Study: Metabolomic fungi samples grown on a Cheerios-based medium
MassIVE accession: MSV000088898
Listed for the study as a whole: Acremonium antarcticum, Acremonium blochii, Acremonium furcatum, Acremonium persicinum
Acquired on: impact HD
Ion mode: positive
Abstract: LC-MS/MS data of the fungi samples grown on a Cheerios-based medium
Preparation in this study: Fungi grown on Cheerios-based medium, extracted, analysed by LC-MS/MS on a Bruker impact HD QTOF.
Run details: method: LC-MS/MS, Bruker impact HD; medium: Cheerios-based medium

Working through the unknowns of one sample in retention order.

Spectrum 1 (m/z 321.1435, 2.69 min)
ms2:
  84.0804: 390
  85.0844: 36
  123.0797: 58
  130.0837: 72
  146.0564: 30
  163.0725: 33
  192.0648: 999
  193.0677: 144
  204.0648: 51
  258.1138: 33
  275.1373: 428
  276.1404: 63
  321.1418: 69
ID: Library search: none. Formula: undetermined. Losses from the precursor: CH2O2 to 275.1373. By mass alone: 84.0804 C5H10N+. Commonly read as 84.0804 (lysine or pipecolate immonium), though other structures fit.

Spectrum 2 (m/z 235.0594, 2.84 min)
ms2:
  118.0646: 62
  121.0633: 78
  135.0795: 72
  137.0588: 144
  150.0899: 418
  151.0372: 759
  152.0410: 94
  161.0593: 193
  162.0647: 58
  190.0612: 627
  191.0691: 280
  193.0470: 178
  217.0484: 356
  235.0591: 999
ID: Likely formula C12H10O5 ([M+H]+, ion C12H11O5+). (p = 0.99).
Candidates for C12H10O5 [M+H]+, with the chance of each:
COc1ccc2c(CC(=O)O)cc(=O)oc2c1, p=21%
something else, p=79%
Fragment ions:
m/z 121.0633 C8H9O+
m/z 135.0795 C9H11O+ (loss of C3O4)
m/z 137.0588 C8H9O2+ (loss of C4H2O3)
m/z 161.0593 C10H9O2+ (loss of C2H2O3)
m/z 191.0691 C11H11O3+ (loss of CO2)
m/z 217.0484 C12H9O4+ (loss of H2O)
m/z 235.0591 precursor

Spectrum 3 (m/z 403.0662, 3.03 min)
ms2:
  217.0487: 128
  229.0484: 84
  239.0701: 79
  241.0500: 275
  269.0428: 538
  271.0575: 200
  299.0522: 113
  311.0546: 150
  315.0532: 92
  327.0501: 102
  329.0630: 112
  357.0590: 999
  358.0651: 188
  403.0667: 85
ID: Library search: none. Candidate ion formulas, none certain: C17H15ClF3N2O4+ (100% of fragment height). Losses from the precursor: CH2O2 to 357.0590, C2H2O3 to 329.0630.

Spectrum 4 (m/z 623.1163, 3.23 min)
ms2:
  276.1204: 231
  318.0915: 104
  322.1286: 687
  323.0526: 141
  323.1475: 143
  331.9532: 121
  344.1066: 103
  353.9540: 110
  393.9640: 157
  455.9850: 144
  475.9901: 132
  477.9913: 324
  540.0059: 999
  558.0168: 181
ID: Ion formula C32H24NaO12+; adduct and structure open. This ion alone may not settle the call.

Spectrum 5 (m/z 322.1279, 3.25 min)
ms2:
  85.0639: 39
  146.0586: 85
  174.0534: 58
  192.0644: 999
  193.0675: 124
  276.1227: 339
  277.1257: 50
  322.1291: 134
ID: Likely formula C16H19NO6 ([M+H]+, ion C16H20NO6+). (p = 0.89).
Fragment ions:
m/z 146.0586 C9H8NO+
m/z 174.0534 C10H8NO2+
m/z 192.0644 C10H10NO3+
m/z 276.1227 C15H18NO4+ (loss of CH2O2)
m/z 322.1291 precursor

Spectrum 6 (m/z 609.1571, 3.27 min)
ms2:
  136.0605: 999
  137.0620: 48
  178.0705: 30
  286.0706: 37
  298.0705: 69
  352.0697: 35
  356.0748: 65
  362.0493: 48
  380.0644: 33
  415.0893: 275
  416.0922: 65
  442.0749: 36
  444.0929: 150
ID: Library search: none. Candidate ion formulas, none certain: C26H29N2O15+ (96% of fragment height).

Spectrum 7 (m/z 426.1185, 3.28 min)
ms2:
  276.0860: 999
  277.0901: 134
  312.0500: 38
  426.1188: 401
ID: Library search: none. Candidate ion formulas, none certain: C22H20NO8+ (100% of fragment height).

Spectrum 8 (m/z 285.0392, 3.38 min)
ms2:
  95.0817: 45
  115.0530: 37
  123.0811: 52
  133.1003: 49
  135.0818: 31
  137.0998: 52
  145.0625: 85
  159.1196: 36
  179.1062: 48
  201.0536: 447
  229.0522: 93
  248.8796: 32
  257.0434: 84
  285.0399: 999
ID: Tentative composition C15H9O6+. (p = 0.80).
Candidates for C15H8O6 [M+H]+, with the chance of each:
O=C1C=CC(c2oc3cc(O)ccc3c(=O)c2O)=CC1=O, p=10%
O=c1c(O)c(-c2ccc3c(c2)O3)oc2cc(O)cc(O)c12, p=7%
something else, p=83%
Fragment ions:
m/z 201.0536 C12H9O3+ (loss of C3O3)
m/z 257.0434 C14H9O5+ (loss of CO)
m/z 285.0399 precursor

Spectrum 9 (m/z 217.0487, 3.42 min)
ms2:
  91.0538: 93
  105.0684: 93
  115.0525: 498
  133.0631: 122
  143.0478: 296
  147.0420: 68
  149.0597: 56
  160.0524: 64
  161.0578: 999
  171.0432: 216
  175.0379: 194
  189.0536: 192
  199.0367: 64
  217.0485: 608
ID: Likely formula C12H8O4 ([M+H]+, ion C12H9O4+). Much of the strong signal is not assigned to this ion.

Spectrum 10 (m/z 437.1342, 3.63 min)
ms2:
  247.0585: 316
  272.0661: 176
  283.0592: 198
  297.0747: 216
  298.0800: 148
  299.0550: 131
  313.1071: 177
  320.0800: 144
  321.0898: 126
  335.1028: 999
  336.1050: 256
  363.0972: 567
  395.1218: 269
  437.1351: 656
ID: Tentative composition C23H21N2O7+. (p = 0.58).
Candidates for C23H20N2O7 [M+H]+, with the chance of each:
CCOc1c(OC(C)=O)ccc(C=Cc2ccc3cccc(OC(C)=O)c3n2)c1[N+](=O)[O-], p=39%
CCOC(=O)C1CC(=Cc2ccc([N+](=O)[O-])cc2)C(=O)C(=Cc2ccc([N+](=O)[O-])cc2)C1, p=4%
something else, p=57%
Fragment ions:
m/z 247.0585 C13H11O5+
m/z 283.0592 C16H11O5+
m/z 297.0747 C17H13O5+
m/z 299.0550 C16H11O6+
m/z 313.1071 C18H17O5+
m/z 335.1028 C19H15N2O4+
m/z 363.0972 C20H15N2O5+ (loss of C3H6O2)
m/z 395.1218 C21H19N2O6+ (loss of C2H2O)
m/z 437.1351 precursor

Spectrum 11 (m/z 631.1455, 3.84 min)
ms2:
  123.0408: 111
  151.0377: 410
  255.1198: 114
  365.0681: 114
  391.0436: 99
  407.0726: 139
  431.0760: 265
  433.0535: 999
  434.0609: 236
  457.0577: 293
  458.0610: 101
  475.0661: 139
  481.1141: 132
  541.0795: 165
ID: Tentative composition C33H27O13+. This scan alone may not settle the call. (p = 0.56).
Fragment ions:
m/z 151.0377 C8H7O3+
m/z 365.0681 C13H17O12+
m/z 391.0436 C21H11O8+
m/z 407.0726 C22H15O8+
m/z 431.0760 C24H15O8+
m/z 433.0535 C23H13O9+
m/z 457.0577 C25H13O9+
m/z 475.0661 C25H15O10+
m/z 481.1141 C25H21O10+
m/z 541.0795 C29H17O11+ (loss of C4H10O2)

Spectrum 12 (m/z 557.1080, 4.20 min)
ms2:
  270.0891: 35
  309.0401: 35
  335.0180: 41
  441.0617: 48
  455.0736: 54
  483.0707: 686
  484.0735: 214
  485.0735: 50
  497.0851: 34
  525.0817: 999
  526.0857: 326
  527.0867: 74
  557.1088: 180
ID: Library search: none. Candidate ion formulas, none certain: C22H25N2O13S+ (100% of fragment height). Losses from the precursor: CH4O to 525.0817.

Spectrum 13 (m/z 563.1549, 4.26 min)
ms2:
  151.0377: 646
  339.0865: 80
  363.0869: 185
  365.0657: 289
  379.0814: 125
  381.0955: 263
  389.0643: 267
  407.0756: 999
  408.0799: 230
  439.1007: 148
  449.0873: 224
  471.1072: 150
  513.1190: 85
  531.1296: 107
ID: Likely formula C30H26O11 ([M+H]+, ion C30H27O11+). (p = 0.90).
Fragment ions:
m/z 151.0377 C8H7O3+
m/z 339.0865 C19H15O6+
m/z 363.0869 C21H15O6+
m/z 365.0657 C20H13O7+
m/z 379.0814 C21H15O7+
m/z 381.0955 C21H17O7+
m/z 389.0643 C22H13O7+
m/z 407.0756 C22H15O8+
m/z 439.1007 C23H19O9+
m/z 449.0873 C24H17O9+
m/z 471.1072 C27H19O8+ (loss of C3H8O3)
m/z 513.1190 C29H21O9+ (loss of CH6O2)
m/z 531.1296 C29H23O10+ (loss of CH4O)

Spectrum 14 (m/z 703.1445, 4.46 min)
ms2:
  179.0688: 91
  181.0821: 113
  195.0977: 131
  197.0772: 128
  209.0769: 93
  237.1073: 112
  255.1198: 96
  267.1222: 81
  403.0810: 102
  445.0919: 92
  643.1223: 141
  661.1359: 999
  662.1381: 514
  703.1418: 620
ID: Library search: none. Formula: undetermined. Losses from the precursor: C2H2O to 661.1359, C2H4O2 to 643.1223.

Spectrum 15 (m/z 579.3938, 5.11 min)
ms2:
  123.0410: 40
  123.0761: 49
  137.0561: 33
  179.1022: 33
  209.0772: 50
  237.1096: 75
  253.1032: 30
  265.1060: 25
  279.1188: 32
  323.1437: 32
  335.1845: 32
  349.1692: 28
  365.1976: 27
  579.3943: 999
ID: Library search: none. Formula: undetermined.

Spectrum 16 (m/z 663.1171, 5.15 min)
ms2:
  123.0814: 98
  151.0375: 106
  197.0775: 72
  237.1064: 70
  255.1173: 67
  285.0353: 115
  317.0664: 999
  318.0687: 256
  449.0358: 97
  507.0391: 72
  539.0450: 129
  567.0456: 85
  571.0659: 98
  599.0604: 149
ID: Tentative composition C27H28NaO18+. (p = 0.76).
Fragment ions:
m/z 123.0814 C8H11O+
m/z 197.0775 C8H14NaO4+
m/z 255.1173 C20H15+
m/z 285.0353 C13H10NaO6+
m/z 317.0664 C16H13O7+
m/z 539.0450 C25H15O14+

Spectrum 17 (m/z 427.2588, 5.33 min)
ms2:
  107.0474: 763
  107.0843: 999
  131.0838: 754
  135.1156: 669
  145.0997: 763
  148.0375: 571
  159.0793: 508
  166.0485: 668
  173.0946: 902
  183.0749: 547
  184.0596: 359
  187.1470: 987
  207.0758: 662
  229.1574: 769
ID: Likely formula C25H34N2O4 ([M+H]+, ion C25H35N2O4+). (p = 0.73).
Fragment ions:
m/z 107.0843 C8H11+
m/z 135.1156 C10H15+
m/z 145.0997 C11H13+
m/z 159.0793 C11H11O+
m/z 166.0485 C8H8NO3+
m/z 173.0946 C12H13O+
m/z 183.0749 C8H11N2O3+
m/z 184.0596 C8H10NO4+
m/z 187.1470 C14H19+
m/z 207.0758 C10H11N2O3+
m/z 229.1574 C16H21O+

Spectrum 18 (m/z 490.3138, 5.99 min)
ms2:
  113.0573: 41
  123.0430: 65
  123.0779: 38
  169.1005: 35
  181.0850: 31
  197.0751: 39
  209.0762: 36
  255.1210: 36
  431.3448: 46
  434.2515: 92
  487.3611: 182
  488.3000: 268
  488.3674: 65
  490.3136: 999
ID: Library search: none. Formula: undetermined. Losses from the precursor: C4H8 to 434.2515.

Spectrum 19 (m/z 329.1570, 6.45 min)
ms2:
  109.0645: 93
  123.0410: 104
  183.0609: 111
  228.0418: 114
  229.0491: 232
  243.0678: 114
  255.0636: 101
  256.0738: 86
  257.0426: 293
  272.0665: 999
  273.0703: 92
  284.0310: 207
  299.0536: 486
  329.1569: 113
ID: Tentative composition C14H26NaO7+. This spectrum alone may not be enough to confirm it. Much of the strong signal is not assigned to this ion.
